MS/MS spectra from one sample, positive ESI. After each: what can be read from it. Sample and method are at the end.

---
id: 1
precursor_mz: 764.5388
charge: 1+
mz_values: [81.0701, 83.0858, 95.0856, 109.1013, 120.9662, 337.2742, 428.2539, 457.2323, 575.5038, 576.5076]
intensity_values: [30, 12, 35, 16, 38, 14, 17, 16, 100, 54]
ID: Fragments with one fitting formula: 109.1013 C8H13+, 95.0856 C7H11+, 83.0858 C6H11+, 81.0701 C6H9+. tR 309 s.

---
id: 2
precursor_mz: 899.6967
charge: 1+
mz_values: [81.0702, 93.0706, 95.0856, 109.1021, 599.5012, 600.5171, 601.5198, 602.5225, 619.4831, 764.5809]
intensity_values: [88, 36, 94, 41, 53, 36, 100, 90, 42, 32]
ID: Fragments with one fitting formula: 95.0856 C7H11+, 81.0702 C6H9+. tR 408 s.

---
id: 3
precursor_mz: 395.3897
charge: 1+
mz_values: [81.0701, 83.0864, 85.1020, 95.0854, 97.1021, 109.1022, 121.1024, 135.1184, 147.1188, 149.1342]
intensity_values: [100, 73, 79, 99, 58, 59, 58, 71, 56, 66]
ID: Fragments with one fitting formula: 95.0854 C7H11+, 81.0701 C6H9+. tR 384 s.

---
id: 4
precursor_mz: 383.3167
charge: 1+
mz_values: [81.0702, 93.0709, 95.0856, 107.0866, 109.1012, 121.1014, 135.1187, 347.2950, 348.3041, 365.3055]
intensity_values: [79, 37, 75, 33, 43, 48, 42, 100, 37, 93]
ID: Ion C23H43O4+, likely [M+H]+ of C23H42O4; structure open. Estimated probability 0.87. tR 270 s.
Assigned peaks: 81.0702 = C6H9+; 93.0709 = C7H9+; 95.0856 = C7H11+; 109.1012 = C8H13+; 121.1014 = C9H13+; 347.2950 = C23H39O2+ loss of 2 H2O; 365.3055 = C23H41O3+ loss of H2O

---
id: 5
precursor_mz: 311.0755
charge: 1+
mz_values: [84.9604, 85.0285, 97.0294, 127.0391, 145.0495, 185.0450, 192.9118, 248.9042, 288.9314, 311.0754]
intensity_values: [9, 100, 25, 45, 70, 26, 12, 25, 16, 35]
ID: Fragments with one fitting formula: 127.0391 C6H7O3+, 85.0285 C4H5O2+. tR 94 s.

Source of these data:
Organism: Zea mays with Bacillus subtilis
Mass spectrometer: Q-Exactive
Preparation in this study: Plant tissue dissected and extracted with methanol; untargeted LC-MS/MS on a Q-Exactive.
Material: corn plant tissue
Treatment: Bacillus subtilis inoculation
Extract: methanol
Data set: Corn-Bacillus Interaction V
